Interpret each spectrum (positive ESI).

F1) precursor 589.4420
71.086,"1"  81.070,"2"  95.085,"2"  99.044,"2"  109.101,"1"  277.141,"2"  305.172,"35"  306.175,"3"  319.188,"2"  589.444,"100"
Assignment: Small ions: 95.085 C7H11+, 81.070 C6H9+. Candidate ion formulas, none certain: C31H61N2O8+ (score 0.46, explains 85%). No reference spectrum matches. RT 411 s.

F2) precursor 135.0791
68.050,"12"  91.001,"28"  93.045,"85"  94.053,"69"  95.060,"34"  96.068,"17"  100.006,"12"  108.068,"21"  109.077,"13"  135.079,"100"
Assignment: Neutral losses: HCN to 108.068. Small ions: 95.060 C5H7N2+, 93.045 C5H5N2+, 68.050 C4H6N+. No confident formula. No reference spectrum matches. RT 412 s.

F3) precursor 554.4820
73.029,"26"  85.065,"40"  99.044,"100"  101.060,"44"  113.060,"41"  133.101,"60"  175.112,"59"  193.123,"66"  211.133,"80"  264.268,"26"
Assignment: Small ions: 113.060 C6H9O2+, 85.065 C5H9O+, 73.029 C3H5O2+. No confident formula. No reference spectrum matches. RT 413 s.

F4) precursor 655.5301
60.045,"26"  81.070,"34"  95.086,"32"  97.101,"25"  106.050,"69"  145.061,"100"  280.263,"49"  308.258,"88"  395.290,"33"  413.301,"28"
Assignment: C37H71N2O7+; most likely C37H70N2O7 as [M+H]+. No structure assigned. RT 413 s.
Fragment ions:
- 60.045 C2H6NO+
- 81.070 C6H9+
- 95.086 C7H11+
- 97.101 C7H13+
- 106.050 C3H8NO3+
- 145.061 C5H9N2O3+
- 280.263 C18H34NO+
- 308.258 C19H34NO2+
- 395.290 C22H39N2O4+
- 413.301 C22H41N2O5+
Structure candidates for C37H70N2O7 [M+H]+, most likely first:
- CC(C)CCCCCCCCCCCC(=O)OC(CCCCCCCCCCCC(C)C)CC(=O)NCC(=O)NC(CO)C(=O)O: 0.30
- NAGlySer 15:0/17:0, CCCCCCCCCCCCCCC(=O)OC(CCCCCCCC)CCCCCCCC(=O)NCC(=O)NC(CO)C(=O)O: 0.03
- none of these: 0.67

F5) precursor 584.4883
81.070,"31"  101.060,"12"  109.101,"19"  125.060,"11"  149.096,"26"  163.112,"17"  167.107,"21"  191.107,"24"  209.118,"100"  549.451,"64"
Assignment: Neutral losses: H2O + NH3 to 549.451. Candidate ion formulas, none certain: C34H66NO6+ (score 0.84, explains 97%). Top candidate: [M+NH4]+ of C34H62O6. Under C34H66NO6+: assigned ions: 549.451 C34H61O5+, 209.118 C12H17O3+, 191.107 C12H15O2+, 167.107 C10H15O2+, 163.112 C11H15O+, 149.096 C10H13O+, 125.060 C7H9O2+, 109.101 C8H13+, 101.060 C5H9O2+, 81.070 C6H9+. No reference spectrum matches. RT 414 s.

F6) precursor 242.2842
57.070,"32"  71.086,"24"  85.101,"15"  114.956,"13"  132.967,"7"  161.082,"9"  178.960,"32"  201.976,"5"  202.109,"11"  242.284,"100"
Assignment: The ion is C16H36N+. RT 414 s.

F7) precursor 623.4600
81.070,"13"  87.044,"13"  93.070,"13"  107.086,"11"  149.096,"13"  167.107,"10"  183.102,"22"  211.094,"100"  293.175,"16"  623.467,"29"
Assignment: Small ions: 149.096 C10H13O+, 107.086 C8H11+, 93.070 C7H9+, 87.044 C4H7O2+, 81.070 C6H9+. No confident formula. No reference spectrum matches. RT 415 s.

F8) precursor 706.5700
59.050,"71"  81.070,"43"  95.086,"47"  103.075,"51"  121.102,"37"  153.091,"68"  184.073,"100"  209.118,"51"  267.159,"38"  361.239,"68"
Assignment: Small ions: 95.086 C7H11+, 81.070 C6H9+, 59.050 C3H7O+. No confident formula. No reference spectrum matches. RT 415 s.

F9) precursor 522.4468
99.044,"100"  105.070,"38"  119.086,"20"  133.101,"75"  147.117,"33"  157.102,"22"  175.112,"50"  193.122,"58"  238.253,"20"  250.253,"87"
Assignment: Small ions: 157.102 C12H13+, 147.117 C11H15+, 119.086 C9H11+, 105.070 C8H9+, 99.044 C5H7O2+. No confident formula. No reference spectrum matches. RT 416 s.

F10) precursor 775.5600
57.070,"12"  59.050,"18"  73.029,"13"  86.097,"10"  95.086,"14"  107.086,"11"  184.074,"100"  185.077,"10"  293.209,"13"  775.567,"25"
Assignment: Small ions: 107.086 C8H11+, 95.086 C7H11+, 86.097 C5H12N+, 73.029 C3H5O2+, 59.050 C3H7O+, 57.070 C4H9+. No confident formula. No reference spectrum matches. RT 416 s.

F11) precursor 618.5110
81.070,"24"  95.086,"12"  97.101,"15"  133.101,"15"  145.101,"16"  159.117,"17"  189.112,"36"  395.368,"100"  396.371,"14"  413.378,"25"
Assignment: C38H68NO5+; most likely C38H64O5 as [M+NH4]+. No structure assigned. RT 416 s.
Fragment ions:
- 81.070 C6H9+
- 95.086 C7H11+
- 97.101 C7H13+
- 145.101 C11H13+
- 159.117 C12H15+
- 189.112 C9H17O4+
- 395.368 C29H47+
- 413.378 C29H49O+

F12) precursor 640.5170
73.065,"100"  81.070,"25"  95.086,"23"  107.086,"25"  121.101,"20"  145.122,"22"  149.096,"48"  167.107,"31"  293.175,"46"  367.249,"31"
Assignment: Small ions: 107.086 C8H11+, 95.086 C7H11+, 81.070 C6H9+, 73.065 C4H9O+. Candidate ion formulas, none certain: C37H70NO7+ (score 0.18, explains 92%). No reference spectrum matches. RT 417 s.

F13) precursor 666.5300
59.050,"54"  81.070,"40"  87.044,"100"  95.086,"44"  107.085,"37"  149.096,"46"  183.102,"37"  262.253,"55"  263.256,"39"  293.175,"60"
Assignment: Best ion formula, uncertain: C39H72NO7+. This scan alone may not settle the call. RT 418 s.
Fragment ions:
- 59.050 C3H7O+
- 81.070 C6H9+
- 87.044 C4H7O2+
- 95.086 C7H11+
- 107.085 C8H11+
- 149.096 C10H13O+
- 183.102 C10H15O3+
- 262.253 C18H32N+
- 293.175 C17H25O4+

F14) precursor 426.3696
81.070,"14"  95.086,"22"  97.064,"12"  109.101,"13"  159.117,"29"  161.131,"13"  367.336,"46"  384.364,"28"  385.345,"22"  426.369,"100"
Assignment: Small ions: 159.117 C12H15+, 109.101 C8H13+, 95.086 C7H11+, 81.070 C6H9+. No confident formula. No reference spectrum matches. RT 419 s.

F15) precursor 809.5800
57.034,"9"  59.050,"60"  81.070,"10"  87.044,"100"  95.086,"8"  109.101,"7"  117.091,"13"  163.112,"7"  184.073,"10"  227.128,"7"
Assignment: Small ions: 109.101 C8H13+, 95.086 C7H11+, 87.044 C4H7O2+, 81.070 C6H9+, 59.050 C3H7O+, 57.034 C3H5O+. No confident formula. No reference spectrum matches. RT 419 s.

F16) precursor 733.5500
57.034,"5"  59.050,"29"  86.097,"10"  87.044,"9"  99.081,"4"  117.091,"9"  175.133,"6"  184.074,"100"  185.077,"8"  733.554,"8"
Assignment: Best ion formula, uncertain: C39H78N2O8P+. This ion alone may not settle the call. RT 419 s.
Fragment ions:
- 57.034 C3H5O+
- 59.050 C3H7O+
- 86.097 C5H12N+
- 87.044 C4H7O2+
- 99.081 C6H11O+
- 117.091 C6H13O2+
- 175.133 C9H19O3+
- 184.074 C5H15NO4P+
- 733.554 precursor

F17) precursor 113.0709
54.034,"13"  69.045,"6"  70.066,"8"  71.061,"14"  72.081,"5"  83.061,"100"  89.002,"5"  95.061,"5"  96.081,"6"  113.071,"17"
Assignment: C5H9N2O+; most likely C5H8N2O as [M+H]+. No structure assigned. RT 420 s.
Fragment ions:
- 54.034 C3H4N+ loss of C2H5NO
- 69.045 C3H5N2+ loss of C2H4O
- 70.066 C4H8N+ loss of HNCO
- 71.061 C3H7N2+ loss of C2H2O
- 83.061 C4H7N2+ loss of CH2O
- 95.061 C5H7N2+ loss of H2O
- 113.071 precursor

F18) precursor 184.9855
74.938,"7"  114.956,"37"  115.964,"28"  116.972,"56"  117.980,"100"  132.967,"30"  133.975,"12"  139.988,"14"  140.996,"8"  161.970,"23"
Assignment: Likely inorganic or metal-containing ion. RT 420 s.

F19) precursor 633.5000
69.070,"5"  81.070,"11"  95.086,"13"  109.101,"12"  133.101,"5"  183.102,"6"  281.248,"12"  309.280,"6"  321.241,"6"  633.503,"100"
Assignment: Small ions: 109.101 C8H13+, 95.086 C7H11+, 81.070 C6H9+, 69.070 C5H9+. Candidate ion formulas, none certain: C41H65N2O3+ (score 0.09, explains 91%). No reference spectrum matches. RT 421 s.

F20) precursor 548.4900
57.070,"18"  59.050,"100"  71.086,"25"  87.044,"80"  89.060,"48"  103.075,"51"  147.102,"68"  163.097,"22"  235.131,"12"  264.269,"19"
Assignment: Small ions: 147.102 C7H15O3+, 103.075 C5H11O2+, 89.060 C4H9O2+, 87.044 C4H7O2+, 71.086 C5H11+, 59.050 C3H7O+, 57.070 C4H9+. Candidate ion formulas, none certain: C31H66NO6+ (score 0.32, explains 91%). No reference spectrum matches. RT 423 s.

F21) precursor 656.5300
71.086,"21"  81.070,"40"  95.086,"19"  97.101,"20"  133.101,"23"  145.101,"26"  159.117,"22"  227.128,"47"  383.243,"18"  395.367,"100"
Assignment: Best ion formula, uncertain: C34H74NO10+. This spectrum alone may not be enough to confirm it. RT 424 s.
Fragment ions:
- 71.086 C5H11+
- 81.070 C6H9+
- 95.086 C7H11+
- 97.101 C7H13+
- 145.101 C11H13+
- 159.117 C12H15+
- 227.128 C12H19O4+
Structure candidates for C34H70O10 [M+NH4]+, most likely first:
- CCCCCCCCCCCCOCCOCCOCCOCCOCCOCCOCCOCCOCCOCCCC: 0.17
- none of these: 0.83

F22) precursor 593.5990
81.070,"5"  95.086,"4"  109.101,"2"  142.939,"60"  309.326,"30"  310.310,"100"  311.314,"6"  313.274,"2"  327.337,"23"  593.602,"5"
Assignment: Likely CCCCCCCCCCCCCCCCCC(=O)NCCNC(=O)CCCCCCCCCCCCCCCCC or a close isomer (C38H76N2O2, [M+H]+). Likely class: Fatty Acyls. RT 424 s.
Fragment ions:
- 81.070 C6H9+
- 95.086 C7H11+
- 309.326 C20H41N2+
- 310.310 C20H40NO+
- 327.337 C20H43N2O+
- 593.602 precursor
Structure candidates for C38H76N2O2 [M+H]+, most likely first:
- CCCCCCCCCCCCCCCCCC(=O)NCCNC(=O)CCCCCCCCCCCCCCCCC: 0.73
- N-(2-aminoethyl)-N-octadecanoyloctadecanamide, CCCCCCCCCCCCCCCCCC(=O)N(CCN)C(=O)CCCCCCCCCCCCCCCCC: 0.05
- none of these: 0.22

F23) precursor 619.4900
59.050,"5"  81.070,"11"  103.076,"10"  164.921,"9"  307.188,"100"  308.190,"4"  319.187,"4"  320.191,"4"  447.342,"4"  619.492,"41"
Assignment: Small ions: 103.076 C5H11O2+, 81.070 C6H9+. No confident formula. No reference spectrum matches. RT 424 s.

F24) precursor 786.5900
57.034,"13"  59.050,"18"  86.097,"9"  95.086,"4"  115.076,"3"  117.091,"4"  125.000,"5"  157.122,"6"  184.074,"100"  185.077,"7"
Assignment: Small ions: 86.097 C5H12N+, 59.050 C3H7O+, 57.034 C3H5O+. No confident formula. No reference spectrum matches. RT 426 s.

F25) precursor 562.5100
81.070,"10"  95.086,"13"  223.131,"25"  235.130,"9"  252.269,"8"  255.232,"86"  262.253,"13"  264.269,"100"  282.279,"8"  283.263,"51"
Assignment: Small ions: 95.086 C7H11+, 81.070 C6H9+. No confident formula. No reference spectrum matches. RT 426 s.

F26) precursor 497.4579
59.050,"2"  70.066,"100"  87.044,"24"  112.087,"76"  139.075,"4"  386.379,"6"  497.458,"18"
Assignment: Small ions: 112.087 C5H10N3+, 87.044 C4H7O2+, 70.066 C4H8N+. No confident formula. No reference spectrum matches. RT 427 s.

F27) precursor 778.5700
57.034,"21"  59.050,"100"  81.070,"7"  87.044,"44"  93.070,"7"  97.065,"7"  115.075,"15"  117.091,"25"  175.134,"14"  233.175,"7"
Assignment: Small ions: 97.065 C6H9O+, 93.070 C7H9+, 87.044 C4H7O2+, 81.070 C6H9+, 59.050 C3H7O+, 57.034 C3H5O+. No confident formula. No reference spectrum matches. RT 427 s.

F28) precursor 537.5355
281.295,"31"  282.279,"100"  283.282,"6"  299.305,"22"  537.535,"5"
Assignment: Tentatively N-[2-(hexadecanoylamino)ethyl]hexadecanamide, CCCCCCCCCCCCCCCC(=O)NCCNC(=O)CCCCCCCCCCCCCCC or a related isomer (C34H68N2O2, [M+H]+). Likely class: Fatty Acyls. RT 427 s.
Fragment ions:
- 281.295 C18H37N2+
- 282.279 C18H36NO+
- 299.305 C18H39N2O+
- 537.535 precursor
Structure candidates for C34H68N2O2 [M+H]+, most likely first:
- N-[2-(hexadecanoylamino)ethyl]hexadecanamide, CCCCCCCCCCCCCCCC(=O)NCCNC(=O)CCCCCCCCCCCCCCC: 0.68
- none of these: 0.32

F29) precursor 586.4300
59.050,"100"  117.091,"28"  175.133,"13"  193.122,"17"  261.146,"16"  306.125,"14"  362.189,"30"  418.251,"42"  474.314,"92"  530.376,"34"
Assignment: Small ions: 117.091 C6H13O2+, 59.050 C3H7O+. No confident formula. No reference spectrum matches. RT 428 s.

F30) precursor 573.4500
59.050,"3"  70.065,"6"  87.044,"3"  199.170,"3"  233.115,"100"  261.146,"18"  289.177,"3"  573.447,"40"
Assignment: Best ion formula, uncertain: C34H62NaO5+. This ion alone may not settle the call. RT 428 s.
Fragment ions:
- 233.115 C12H18NaO3+
- 261.146 C14H22NaO3+
- 573.447 precursor

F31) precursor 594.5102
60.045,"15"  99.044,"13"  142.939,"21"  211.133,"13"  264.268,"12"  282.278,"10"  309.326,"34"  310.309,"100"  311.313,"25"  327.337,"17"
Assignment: Best ion formula, uncertain: C36H68NO5+. This scan alone may not settle the call. RT 429 s.

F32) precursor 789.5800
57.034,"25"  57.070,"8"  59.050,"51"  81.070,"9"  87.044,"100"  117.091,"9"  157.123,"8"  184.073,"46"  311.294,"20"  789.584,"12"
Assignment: Small ions: 157.123 C9H17O2+, 117.091 C6H13O2+, 87.044 C4H7O2+, 81.070 C6H9+, 59.050 C3H7O+, 57.070 C4H9+, 57.034 C3H5O+. No confident formula. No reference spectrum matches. RT 429 s.

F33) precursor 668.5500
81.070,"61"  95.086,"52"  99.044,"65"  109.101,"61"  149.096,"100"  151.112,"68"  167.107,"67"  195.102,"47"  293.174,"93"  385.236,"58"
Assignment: Small ions: 149.096 C10H13O+, 109.101 C8H13+, 99.044 C5H7O2+, 95.086 C7H11+, 81.070 C6H9+. No confident formula. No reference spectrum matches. RT 429 s.

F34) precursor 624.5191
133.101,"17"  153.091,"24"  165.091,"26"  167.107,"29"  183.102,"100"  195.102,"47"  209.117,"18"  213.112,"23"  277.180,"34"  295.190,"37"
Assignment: Best ion formula, uncertain: C37H70NO6+. RT 430 s.
Fragment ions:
- 153.091 C9H13O2+
- 165.091 C10H13O2+
- 167.107 C10H15O2+
- 183.102 C10H15O3+
- 195.102 C11H15O3+
- 209.117 C12H17O3+
- 213.112 C11H17O4+
- 277.180 C17H25O3+
- 295.190 C17H27O4+

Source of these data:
Source: Homo sapiens
Mass spectrometer: Q Exactive
Preparation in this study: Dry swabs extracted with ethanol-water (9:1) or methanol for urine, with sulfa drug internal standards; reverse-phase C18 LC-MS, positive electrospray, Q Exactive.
Method: C18 positive ESI, Q Exactive
Clinical group: healthy
Extract: ethanol-water (9:1)
Material: anal region
Project: Amerindians UrbanizationGradient
Tags: feces, urine, skin, urban
